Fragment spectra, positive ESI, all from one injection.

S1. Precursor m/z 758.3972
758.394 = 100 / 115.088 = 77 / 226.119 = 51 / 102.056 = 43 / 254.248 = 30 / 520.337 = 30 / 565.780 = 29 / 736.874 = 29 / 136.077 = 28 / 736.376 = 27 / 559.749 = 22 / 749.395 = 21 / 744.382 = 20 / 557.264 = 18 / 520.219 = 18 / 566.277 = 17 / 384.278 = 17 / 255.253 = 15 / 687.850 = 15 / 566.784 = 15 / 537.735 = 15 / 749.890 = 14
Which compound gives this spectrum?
Small ions: 115.088 C5H11N2O+, 102.056 C4H8NO2+. Formula candidates: C33H56N7O13+ (score 0.09, explains 63%). RT 6.3 min.

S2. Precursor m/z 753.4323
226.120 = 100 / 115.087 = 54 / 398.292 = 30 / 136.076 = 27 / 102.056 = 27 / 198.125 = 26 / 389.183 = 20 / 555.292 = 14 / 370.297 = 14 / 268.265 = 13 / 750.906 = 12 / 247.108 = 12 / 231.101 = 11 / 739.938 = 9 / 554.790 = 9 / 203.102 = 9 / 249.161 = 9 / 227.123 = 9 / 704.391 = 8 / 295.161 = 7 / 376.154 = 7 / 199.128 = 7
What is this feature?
Small ions: 115.087 C5H11N2O+, 102.056 C4H8NO2+. RT 6.3 min.

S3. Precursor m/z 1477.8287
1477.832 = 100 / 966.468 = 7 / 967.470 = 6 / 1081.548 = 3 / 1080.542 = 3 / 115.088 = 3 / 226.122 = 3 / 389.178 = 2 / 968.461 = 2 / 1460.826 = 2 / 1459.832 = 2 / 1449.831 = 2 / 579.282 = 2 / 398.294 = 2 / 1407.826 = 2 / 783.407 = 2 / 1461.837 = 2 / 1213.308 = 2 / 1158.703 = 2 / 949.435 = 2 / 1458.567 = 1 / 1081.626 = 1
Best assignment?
Ion C73H113N12O20+, likely [M+H]+ of C73H112N12O20; structure open. Estimated probability 0.75. RT 6.3 min.
Possible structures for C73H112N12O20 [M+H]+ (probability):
- CCC(C)CCCCCCCCCCC(O)CC(=O)NC(CCC(=O)O)C(=O)NC(CCCN)C(=O)NC1Cc2ccc(cc2)OC(=O)C(C(C)CC)NC(=O)C(Cc2ccc(O)cc2)NC(=O)C(CCC(N)=O)NC(=O)C2CCCN2C(=O)C(C)NC(=O)C(CCC(=O)O)NC(=O)C(C(C)O)NC1=O (0.29)
- SNA-60-367-4, CCC1NC(=O)C(CCC(=O)O)NC(=O)C(C(C)O)NC(=O)C(NC(=O)C(CCCN)NC(=O)C(CCC(=O)O)NC(=O)CC(O)CCCCCCCCCCC(C)C)Cc2ccc(cc2)OC(=O)C(C(C)CC)NC(=O)C(Cc2ccc(O)cc2)NC(=O)C(CCC(N)=O)NC(=O)C2CCCN2C1=O (0.08)
- something else (0.63)
Fragment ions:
- 115.088 = C5H11N2O+
- 226.122 = C15H16NO+
- 1449.831 = C72H113N12O19+ loss of CO
- 1477.832 = precursor

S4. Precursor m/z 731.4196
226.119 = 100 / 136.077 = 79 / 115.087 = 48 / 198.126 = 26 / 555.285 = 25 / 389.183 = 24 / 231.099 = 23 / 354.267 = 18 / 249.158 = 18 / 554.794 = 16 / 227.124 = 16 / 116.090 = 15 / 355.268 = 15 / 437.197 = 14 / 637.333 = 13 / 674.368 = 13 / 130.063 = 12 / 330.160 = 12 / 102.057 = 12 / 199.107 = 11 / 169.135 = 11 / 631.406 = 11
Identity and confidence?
Small ions: 115.087 C5H11N2O+, 102.057 C4H8NO2+. RT 6.3 min.

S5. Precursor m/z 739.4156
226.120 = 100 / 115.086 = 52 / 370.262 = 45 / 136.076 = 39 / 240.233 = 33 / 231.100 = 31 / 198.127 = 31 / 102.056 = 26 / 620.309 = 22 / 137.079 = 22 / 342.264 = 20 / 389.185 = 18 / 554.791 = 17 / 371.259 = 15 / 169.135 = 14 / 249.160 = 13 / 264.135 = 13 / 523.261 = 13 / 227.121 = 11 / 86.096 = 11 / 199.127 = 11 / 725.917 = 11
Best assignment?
Small ions: 115.086 C5H11N2O+, 102.056 C4H8NO2+, 86.096 C5H12N+. RT 6.0 min.

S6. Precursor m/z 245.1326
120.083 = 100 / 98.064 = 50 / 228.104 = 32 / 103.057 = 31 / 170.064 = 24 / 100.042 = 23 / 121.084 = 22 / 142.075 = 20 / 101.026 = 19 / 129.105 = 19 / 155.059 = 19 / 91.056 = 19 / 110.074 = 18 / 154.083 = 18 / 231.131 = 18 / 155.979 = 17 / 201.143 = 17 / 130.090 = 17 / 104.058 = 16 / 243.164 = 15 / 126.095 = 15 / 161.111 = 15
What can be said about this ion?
Mass differences fit CO2 to 201.143. RT 3.0 min.

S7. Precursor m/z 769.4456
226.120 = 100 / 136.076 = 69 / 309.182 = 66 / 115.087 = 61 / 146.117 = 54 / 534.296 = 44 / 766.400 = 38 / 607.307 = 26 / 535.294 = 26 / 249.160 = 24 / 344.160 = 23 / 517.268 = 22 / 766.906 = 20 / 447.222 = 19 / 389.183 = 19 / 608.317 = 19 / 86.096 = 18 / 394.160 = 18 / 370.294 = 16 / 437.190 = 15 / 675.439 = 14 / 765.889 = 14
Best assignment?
Small ions: 115.087 C5H11N2O+, 86.096 C5H12N+. Often a marker: 86.096 (leucine or isoleucine immonium); isomers are possible. RT 6.3 min.

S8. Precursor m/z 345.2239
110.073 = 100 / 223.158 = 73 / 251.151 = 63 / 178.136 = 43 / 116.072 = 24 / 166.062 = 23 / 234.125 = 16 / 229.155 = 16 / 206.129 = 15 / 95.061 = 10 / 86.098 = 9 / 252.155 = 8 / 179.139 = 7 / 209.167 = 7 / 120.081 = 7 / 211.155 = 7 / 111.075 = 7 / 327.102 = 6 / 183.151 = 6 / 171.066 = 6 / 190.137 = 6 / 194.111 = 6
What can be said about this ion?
Small ions: 116.072 C5H10NO2+, 95.061 C5H7N2+, 86.098 C5H12N+. RT 4.0 min.

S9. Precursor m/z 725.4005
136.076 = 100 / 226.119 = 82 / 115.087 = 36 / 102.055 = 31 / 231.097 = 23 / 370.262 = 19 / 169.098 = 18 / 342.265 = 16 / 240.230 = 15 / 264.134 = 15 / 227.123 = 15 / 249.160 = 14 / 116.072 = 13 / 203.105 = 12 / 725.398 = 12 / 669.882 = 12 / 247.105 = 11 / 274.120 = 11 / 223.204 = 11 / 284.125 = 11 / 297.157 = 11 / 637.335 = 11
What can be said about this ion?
Small ions: 116.072 C5H10NO2+, 115.087 C5H11N2O+, 102.055 C4H8NO2+. RT 5.8 min.

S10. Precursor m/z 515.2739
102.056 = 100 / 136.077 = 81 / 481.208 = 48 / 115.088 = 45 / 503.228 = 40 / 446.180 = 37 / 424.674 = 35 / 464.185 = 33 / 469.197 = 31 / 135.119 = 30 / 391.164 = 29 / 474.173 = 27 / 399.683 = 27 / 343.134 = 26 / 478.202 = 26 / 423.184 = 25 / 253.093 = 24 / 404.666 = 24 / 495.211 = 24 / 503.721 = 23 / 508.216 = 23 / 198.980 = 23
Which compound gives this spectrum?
Small ions: 135.119 C10H15+, 115.088 C5H11N2O+, 102.056 C4H8NO2+. RT 6.4 min.

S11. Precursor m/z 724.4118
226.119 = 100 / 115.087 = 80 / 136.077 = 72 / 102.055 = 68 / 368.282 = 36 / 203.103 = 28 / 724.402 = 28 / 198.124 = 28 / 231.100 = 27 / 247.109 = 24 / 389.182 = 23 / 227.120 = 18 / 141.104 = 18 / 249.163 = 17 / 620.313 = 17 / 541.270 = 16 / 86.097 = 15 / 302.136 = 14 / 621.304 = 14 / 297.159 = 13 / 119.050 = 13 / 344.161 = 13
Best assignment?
Small ions: 115.087 C5H11N2O+, 102.055 C4H8NO2+, 86.097 C5H12N+. RT 6.4 min.

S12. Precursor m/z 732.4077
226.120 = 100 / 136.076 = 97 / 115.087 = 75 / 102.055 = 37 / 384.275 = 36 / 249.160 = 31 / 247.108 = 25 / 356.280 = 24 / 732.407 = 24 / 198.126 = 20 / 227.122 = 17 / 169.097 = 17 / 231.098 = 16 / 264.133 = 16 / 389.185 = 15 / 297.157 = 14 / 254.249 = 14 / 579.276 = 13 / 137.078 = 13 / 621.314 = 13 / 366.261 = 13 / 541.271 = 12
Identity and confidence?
Small ions: 115.087 C5H11N2O+, 102.055 C4H8NO2+. RT 6.0 min.

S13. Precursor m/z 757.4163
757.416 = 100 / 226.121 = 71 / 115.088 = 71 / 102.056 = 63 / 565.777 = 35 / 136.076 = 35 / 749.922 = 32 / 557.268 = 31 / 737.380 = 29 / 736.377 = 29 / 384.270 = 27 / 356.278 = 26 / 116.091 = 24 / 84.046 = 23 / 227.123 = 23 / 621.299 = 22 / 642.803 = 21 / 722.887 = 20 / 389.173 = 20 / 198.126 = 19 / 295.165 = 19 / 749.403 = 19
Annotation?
Small ions: 115.088 C5H11N2O+, 102.056 C4H8NO2+, 84.046 C4H6NO+. Often a marker: 84.046 (glutamate or glutamine fragment); isomers are possible. RT 6.2 min.

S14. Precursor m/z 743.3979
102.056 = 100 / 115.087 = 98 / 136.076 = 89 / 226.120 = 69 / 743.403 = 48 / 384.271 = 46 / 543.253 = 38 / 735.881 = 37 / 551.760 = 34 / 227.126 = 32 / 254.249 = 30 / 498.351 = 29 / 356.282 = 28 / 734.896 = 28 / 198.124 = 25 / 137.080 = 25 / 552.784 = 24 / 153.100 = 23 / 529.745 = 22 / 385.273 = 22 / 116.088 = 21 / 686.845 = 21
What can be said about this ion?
Small ions: 115.087 C5H11N2O+, 102.056 C4H8NO2+. RT 6.1 min.

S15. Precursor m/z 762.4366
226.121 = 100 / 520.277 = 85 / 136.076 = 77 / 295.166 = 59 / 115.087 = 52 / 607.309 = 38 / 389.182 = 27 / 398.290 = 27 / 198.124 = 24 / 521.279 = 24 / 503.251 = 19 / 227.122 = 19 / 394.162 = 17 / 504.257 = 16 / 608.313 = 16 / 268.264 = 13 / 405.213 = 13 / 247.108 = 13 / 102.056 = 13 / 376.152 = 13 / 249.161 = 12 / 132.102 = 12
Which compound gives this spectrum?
Small ions: 115.087 C5H11N2O+, 102.056 C4H8NO2+. RT 6.1 min.

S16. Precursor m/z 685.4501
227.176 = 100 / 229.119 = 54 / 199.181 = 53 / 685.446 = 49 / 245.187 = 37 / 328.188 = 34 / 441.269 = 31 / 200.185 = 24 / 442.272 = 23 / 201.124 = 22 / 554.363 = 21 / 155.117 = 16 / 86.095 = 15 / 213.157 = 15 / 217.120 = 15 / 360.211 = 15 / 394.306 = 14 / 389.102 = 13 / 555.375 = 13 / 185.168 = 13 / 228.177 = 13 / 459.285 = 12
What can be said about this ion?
Ion formula probably C33H61N6O9+. Estimated probability 0.60. RT 5.5 min.
Possible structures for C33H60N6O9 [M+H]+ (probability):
- CCC(C)C(NC(=O)C(CC(C)C)NC(=O)C(NC(=O)C(CCC(=O)O)NC(=O)C(N)CC(C)C)C(C)C)C(=O)NC(C(=O)O)C(C)C (0.09)
- CCC(C)C(N)C(=O)NC(C(=O)NC(CCCCNC(=O)CCC(=O)O)C(=O)NC(C(=O)NC(C(=O)O)C(C)CC)C(C)C)C(C)CC (in silico) (0.05)
- CCC(C)C(NC(=O)C(NC(=O)C(NC(=O)C(CC(C)C)NC(=O)C(CC(=O)O)NC(=O)C(N)CC(C)C)C(C)C)C(C)CC)C(=O)O (in silico) (0.03)
- something else (0.83)
Fragment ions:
- 86.095 = C5H12N+
- 199.181 = C11H23N2O+
- 201.124 = C9H17N2O3+
- 227.176 = C12H23N2O2+
- 245.187 = C12H25N2O3+
- 389.102 = C12H17N6O9+
- 442.272 = C18H40N3O9+
- 459.285 = C21H39N4O7+
- 685.446 = precursor

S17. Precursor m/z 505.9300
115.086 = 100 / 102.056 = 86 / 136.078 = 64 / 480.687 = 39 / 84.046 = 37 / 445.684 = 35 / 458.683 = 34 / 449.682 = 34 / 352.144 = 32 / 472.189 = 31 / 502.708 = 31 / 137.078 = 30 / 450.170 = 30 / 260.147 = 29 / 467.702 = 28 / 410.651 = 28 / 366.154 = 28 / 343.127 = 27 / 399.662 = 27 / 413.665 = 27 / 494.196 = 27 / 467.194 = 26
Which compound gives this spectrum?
Small ions: 115.086 C5H11N2O+, 102.056 C4H8NO2+, 84.046 C4H6NO+. Often a marker: 84.046 (glutamate or glutamine fragment); isomers are possible. RT 6.2 min.

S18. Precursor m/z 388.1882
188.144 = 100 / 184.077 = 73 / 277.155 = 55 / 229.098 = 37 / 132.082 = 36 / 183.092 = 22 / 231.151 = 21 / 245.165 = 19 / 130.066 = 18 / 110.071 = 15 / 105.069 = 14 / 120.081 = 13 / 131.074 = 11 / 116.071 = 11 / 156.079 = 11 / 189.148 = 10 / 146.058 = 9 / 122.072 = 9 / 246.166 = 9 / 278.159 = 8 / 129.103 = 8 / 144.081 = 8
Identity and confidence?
Formula candidates: C20H26N3O5+ (score 0.65, explains 94%); C18H31NO6P+ (score 0.18, explains 97%). Top candidate: [M+H]+ of C20H25N3O5. Under C20H26N3O5+: fragment formulas: 277.155 C15H21N2O3+, 245.165 C15H21N2O+, 231.151 C14H19N2O+, 229.098 C13H13N2O2+, 188.144 C13H18N+, 184.077 C12H10NO+, 183.092 C12H11N2+, 144.081 C10H10N+, 132.082 C9H10N+, 130.066 C9H8N+, 129.103 C6H13N2O+, 122.072 C6H8N3+, 120.081 C8H10N+, 116.071 C5H10NO2+, 110.071 C5H8N3+, 105.069 C8H9+. RT 4.3 min.

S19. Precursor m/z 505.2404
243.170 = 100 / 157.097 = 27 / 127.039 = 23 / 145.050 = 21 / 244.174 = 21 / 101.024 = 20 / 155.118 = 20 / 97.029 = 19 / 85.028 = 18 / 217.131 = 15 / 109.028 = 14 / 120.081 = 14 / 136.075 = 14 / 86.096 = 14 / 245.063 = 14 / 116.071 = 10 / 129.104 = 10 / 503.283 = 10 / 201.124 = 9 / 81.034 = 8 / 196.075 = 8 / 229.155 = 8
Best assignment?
Small ions: 116.071 C5H10NO2+, 86.096 C5H12N+. RT 4.2 min.

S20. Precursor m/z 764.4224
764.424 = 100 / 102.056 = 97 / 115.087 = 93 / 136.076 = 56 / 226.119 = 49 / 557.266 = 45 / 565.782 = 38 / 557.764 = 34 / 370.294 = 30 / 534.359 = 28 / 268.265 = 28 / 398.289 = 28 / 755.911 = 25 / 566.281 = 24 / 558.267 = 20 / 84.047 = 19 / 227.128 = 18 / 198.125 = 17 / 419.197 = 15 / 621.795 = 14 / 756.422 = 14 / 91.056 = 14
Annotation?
Small ions: 115.087 C5H11N2O+, 102.056 C4H8NO2+. RT 6.4 min.

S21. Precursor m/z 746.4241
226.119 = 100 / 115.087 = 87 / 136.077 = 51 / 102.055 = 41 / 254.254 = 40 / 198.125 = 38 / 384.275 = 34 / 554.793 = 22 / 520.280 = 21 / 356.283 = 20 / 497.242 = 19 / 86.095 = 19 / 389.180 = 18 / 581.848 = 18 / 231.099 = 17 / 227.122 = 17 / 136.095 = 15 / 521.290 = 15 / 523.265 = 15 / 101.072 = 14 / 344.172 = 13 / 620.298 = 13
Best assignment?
Small ions: 136.095 C5H14NO3+, 115.087 C5H11N2O+, 102.055 C4H8NO2+, 101.072 C4H9N2O+, 86.095 C5H12N+. Often a marker: 86.095 (leucine or isoleucine immonium); isomers are possible. RT 6.2 min.

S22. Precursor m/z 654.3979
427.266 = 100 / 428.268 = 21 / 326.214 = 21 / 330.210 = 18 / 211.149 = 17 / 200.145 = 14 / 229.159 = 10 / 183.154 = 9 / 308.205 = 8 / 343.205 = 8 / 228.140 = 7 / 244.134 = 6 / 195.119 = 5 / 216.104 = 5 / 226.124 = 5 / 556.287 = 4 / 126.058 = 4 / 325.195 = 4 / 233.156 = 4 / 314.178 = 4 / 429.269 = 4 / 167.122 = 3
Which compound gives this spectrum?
Formula candidates: C38H56NO8+ (score 0.17, explains 92%). RT 3.5 min.

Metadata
Source given for the study: environmental samples
MS platform: maXis
Preparation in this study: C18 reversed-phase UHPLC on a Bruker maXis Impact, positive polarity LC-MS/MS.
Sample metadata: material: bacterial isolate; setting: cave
Study: Cave Bacteria Metabolic Profiling
Accession: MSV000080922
